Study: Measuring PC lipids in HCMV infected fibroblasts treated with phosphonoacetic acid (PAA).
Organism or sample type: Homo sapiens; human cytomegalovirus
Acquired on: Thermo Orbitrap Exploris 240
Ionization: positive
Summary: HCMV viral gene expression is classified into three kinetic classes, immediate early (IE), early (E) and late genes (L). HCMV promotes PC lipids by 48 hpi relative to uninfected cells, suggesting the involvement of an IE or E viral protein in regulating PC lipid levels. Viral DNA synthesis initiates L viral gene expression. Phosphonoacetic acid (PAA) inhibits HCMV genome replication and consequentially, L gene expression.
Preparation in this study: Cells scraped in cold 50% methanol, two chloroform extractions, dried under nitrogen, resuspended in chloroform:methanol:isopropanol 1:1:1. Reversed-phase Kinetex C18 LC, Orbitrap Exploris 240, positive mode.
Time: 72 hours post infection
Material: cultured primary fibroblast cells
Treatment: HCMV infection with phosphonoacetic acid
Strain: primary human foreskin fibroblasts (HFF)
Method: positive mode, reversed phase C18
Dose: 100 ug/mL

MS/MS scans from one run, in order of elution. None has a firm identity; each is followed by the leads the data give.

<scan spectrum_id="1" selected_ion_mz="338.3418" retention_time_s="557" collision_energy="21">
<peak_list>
  <p Mz="83.0856" RelativeIntensity="1" annotation="C6H11+"/>
  <p Mz="97.1012" RelativeIntensity="1" annotation="C7H13+"/>
  <p Mz="256.2635" RelativeIntensity="8" annotation="C16H34NO+ loss of C6H10"/>
  <p Mz="303.3044" RelativeIntensity="1" annotation="C22H39+ loss of H2O + NH3"/>
  <p Mz="321.3146" RelativeIntensity="2" annotation="C22H41O+ loss of NH3"/>
  <p Mz="338.3418" RelativeIntensity="100" annotation="precursor"/>
</peak_list>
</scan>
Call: C22H44NO+; most likely C22H43NO as [M+H]+. No structure assigned.
Possible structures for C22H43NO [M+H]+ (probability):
N-cyclohexylhexadecanamide, CCCCCCCCCCCCCCCC(=O)NC1CCCCC1 0.11
something else 0.89

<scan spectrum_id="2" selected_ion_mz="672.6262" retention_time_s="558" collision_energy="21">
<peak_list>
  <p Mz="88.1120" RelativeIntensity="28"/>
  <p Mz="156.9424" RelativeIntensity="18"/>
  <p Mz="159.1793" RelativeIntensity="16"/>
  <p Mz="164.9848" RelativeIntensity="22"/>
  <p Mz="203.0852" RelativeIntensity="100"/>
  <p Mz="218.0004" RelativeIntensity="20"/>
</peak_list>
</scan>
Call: Composition C42H83NNaO3+; not identified further. Another ion of the same compound would help confirm this.

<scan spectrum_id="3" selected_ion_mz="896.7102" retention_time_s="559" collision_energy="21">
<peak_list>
  <p Mz="184.0733" RelativeIntensity="100" annotation="C5H15NO4P+"/>
  <p Mz="207.9981" RelativeIntensity="5"/>
  <p Mz="896.7124" RelativeIntensity="82" annotation="precursor"/>
</peak_list>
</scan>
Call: Likely the lipid PC 44:3 (C52H98NO8P, [M+H]+).

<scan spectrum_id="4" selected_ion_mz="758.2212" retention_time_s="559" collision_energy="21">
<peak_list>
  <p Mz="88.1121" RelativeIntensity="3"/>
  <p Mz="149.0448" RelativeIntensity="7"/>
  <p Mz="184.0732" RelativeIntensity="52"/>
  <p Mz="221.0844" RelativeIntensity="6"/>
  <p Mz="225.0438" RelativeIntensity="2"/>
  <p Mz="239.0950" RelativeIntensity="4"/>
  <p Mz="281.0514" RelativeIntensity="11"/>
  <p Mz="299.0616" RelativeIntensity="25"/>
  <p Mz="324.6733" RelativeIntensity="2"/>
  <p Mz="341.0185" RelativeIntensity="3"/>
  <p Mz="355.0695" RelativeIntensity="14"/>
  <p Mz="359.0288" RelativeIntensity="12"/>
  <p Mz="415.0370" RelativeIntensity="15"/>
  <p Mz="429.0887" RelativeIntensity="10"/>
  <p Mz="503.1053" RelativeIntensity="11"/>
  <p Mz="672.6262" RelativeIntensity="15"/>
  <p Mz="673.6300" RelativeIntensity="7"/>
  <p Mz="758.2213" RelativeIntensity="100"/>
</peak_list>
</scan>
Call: No confident match or formula.

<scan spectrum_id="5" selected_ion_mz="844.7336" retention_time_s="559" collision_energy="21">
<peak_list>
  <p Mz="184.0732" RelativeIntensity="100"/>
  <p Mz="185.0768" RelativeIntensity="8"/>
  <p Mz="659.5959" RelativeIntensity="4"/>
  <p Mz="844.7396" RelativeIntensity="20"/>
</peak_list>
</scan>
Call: Lipid SM 44:1;O2 (C49H99N2O6P, [M+H]+); chains and positions are not fixed. What was isolated is the M+1 isotope of that ion.

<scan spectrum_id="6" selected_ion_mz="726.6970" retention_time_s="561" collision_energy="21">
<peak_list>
  <p Mz="85.1012" RelativeIntensity="7" annotation="C6H13+"/>
  <p Mz="102.1277" RelativeIntensity="100"/>
  <p Mz="726.6987" RelativeIntensity="7" annotation="precursor"/>
</peak_list>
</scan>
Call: Ion formula probably C45H92NO5+.

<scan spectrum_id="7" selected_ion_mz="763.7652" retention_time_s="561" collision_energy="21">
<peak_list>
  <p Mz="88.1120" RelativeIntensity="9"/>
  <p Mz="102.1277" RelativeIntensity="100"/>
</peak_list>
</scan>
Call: Not annotated.

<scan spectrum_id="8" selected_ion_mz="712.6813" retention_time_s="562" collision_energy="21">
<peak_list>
  <p Mz="88.1120" RelativeIntensity="100" annotation="C5H14N+"/>
  <p Mz="712.6830" RelativeIntensity="11" annotation="precursor"/>
</peak_list>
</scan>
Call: C44H90NO5+; most likely C44H89NO5 as [M+H]+. No structure assigned. Likely class: Sphingolipids. A better scan would help confirm this.
